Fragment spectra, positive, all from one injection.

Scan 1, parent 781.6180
1) (146.984, 1) = C4H4O4P+
2) (184.076, 1)
3) (492.338, 2)
4) (576.509, 1)
5) (579.540, 2)
6) (581.551, 1)
7) (598.476, 1)
8) (598.551, 16)
9) (640.572, 3)
10) (722.545, 20) = C40H78NNaO6P+ (loss of C3H9N)
11) (764.622, 1)
12) (781.615, 100) = precursor
Interpretation: Likely formula C43H87N2O6P ([M+Na]+, ion C43H87N2NaO6P+). Confidence 0.94. Elutes at 7.3 min.

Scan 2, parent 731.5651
1) (184.073, 6) = C5H15NO4P+
2) (337.271, 12)
3) (338.271, 13) = C20H36NO3+
4) (338.292, 1)
5) (339.280, 10)
6) (340.271, 2)
7) (340.279, 4)
8) (340.287, 1)
9) (340.296, 5)
10) (392.279, 1)
11) (393.295, 7)
12) (394.304, 5)
13) (395.294, 4)
14) (462.292, 4)
15) (579.532, 27) = C37H71O4+
16) (588.555, 5)
17) (589.542, 2)
18) (590.554, 17)
19) (713.557, 3) = C40H78N2O6P+ (loss of H2O)
20) (731.567, 100) = precursor
Interpretation: Tentatively the lipid PE-Cer 38:2;O3 (C40H79N2O7P, [M+H]+). Confidence 0.56. Elutes at 7.3 min.

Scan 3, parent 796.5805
1) (184.072, 75) = C5H15NO4P+
2) (613.554, 5) = C41H73O3+
3) (655.563, 100) = C43H75O4+
4) (701.274, 4)
5) (737.444, 4)
6) (737.542, 5)
7) (784.552, 7)
8) (784.596, 7)
9) (785.570, 3)
10) (785.605, 5)
Interpretation: Tentative composition C45H83NO8P+. Confidence 0.72. Elutes at 7.4 min.

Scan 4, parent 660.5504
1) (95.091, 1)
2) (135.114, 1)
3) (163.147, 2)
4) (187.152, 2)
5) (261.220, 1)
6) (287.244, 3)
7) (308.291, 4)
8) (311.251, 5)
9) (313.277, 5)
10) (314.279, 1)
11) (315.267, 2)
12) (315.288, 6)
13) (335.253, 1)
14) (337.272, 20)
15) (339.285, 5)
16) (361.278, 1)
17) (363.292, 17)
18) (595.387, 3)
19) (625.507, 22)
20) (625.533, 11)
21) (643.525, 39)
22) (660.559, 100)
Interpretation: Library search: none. Formula: undetermined. Mass differences fit NH3 to 643.525. Small ions: 163.147 C12H19+. Elutes at 7.5 min.

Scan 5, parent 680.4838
1) (383.142, 1)
2) (439.206, 5)
3) (495.264, 18) = C30H40O4P+
4) (551.328, 20) = C34H48O4P+
5) (607.388, 28) = C38H56O4P+ (loss of C4H11N)
6) (663.450, 100) = C42H64O4P+ (loss of NH3)
7) (680.480, 11) = precursor
Interpretation: [M+NH4]+ of C42H63O4P, probably Tris(2,4-di-tert-butylphenyl)phosphate, CC(C)(C)c1ccc(OP(=O)(Oc2ccc(C(C)(C)C)cc2C(C)(C)C)Oc2ccc(C(C)(C)C)cc2C(C)(C)C)c(C(C)(C)C)c1. Likely class: Organic phosphoric acids and derivatives. Confidence 0.73. Elutes at 7.5 min.
Chance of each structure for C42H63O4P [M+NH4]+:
- 73% Tris(2,4-di-tert-butylphenyl)phosphate, CC(C)(C)c1ccc(OP(=O)(Oc2ccc(C(C)(C)C)cc2C(C)(C)C)Oc2ccc(C(C)(C)C)cc2C(C)(C)C)c(C(C)(C)C)c1
- 4% tris(3,5-ditert-butylphenyl) phosphate, CC(C)(C)c1cc(OP(=O)(Oc2cc(C(C)(C)C)cc(C(C)(C)C)c2)Oc2cc(C(C)(C)C)cc(C(C)(C)C)c2)cc(C(C)(C)C)c1
- 23% other

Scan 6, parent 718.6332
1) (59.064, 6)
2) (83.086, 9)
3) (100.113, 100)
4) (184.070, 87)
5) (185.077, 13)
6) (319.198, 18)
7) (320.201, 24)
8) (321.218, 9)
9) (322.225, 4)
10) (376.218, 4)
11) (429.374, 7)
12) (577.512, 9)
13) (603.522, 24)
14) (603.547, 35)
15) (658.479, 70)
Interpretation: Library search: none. Formula: undetermined. Small ions: 100.113 C6H14N+, 83.086 C6H11+. Elutes at 7.7 min.

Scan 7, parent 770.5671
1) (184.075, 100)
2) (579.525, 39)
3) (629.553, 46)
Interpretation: Tentative composition C43H81NO8P+. Elutes at 7.9 min.

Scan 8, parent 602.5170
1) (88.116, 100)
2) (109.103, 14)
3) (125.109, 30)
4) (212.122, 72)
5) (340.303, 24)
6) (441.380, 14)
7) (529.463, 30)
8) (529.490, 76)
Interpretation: Tentative composition C35H70NO6+. What was isolated is the M+2 isotope of that ion. Elutes at 7.9 min.

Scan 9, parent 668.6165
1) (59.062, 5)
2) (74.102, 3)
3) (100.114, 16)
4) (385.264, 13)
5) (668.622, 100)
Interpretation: Tentative composition C41H82NO5+. Elutes at 7.9 min.

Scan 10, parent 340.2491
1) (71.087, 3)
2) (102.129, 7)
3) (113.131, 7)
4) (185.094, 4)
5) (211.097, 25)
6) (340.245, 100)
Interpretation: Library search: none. Formula candidates: C19H34NO4+ 0.10. Elutes at 8.0 min.

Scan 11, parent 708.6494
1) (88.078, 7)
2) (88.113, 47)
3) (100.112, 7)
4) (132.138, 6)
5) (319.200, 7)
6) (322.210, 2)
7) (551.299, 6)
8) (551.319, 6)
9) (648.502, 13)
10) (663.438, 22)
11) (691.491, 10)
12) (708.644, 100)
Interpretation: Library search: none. Formula: undetermined. Small ions: 132.138 C7H18NO+, 100.112 C6H14N+, 88.113 C5H14N+. Elutes at 8.1 min.

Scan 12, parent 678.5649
1) (135.119, 1)
2) (237.227, 1)
3) (261.222, 1)
4) (263.240, 1)
5) (379.280, 2)
6) (381.301, 22) = C23H41O4+
7) (383.316, 4) = C23H43O4+
8) (405.302, 3) = C25H41O4+
9) (407.314, 38) = C25H43O4+
10) (409.329, 2) = C25H45O4+
11) (433.329, 2) = C27H45O4+
12) (435.352, 1)
13) (461.373, 1)
14) (463.383, 1)
15) (489.393, 2) = C31H53O4+
16) (491.407, 3) = C31H55O4+
17) (517.427, 1)
18) (545.452, 2)
19) (573.484, 39)
20) (580.536, 2)
21) (661.538, 4) = C41H73O6+ (loss of NH3)
22) (678.564, 100) = precursor
Interpretation: The ion is C41H76NO6+. Confidence 0.99. Elutes at 8.1 min.

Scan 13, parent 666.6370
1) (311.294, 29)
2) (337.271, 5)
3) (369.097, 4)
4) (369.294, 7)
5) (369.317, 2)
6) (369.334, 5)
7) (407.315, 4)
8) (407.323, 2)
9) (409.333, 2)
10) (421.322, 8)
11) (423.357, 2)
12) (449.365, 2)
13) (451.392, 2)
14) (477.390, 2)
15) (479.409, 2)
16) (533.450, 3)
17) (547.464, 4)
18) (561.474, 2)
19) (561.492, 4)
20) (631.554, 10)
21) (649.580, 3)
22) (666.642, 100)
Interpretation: Tentative composition C42H84NO4+. Elutes at 8.2 min.

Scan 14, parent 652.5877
1) (102.127, 2)
2) (261.106, 3)
3) (261.122, 8)
4) (339.290, 37) = C21H39O3+
5) (353.310, 38) = C25H39N+•
6) (355.282, 9) = C21H39O4+
7) (355.325, 28) = C25H41N+•
8) (617.555, 100)
9) (617.597, 4)
Interpretation: The ion is C40H78NO5+. Likely class: Glycerolipids. Confidence 1.00. Elutes at 8.3 min.

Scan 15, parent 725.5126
1) (88.114, 15)
2) (89.116, 1)
3) (335.124, 16) = C16H24KO5+
4) (335.228, 2)
5) (413.248, 2)
6) (413.268, 6)
7) (413.283, 2) = C25H42KO2+
8) (494.430, 2)
9) (522.475, 1)
10) (725.511, 100) = precursor
Interpretation: Tentative composition C43H74KO6+. Elutes at 8.3 min.

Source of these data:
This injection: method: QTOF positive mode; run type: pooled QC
Dataset: Metabolomics Workbench ST000777 - GNPS - Metabolic Adaptations to Chronic and Acute Exercise in Overweight Adults (ATX-Study) preliminary data
Tags: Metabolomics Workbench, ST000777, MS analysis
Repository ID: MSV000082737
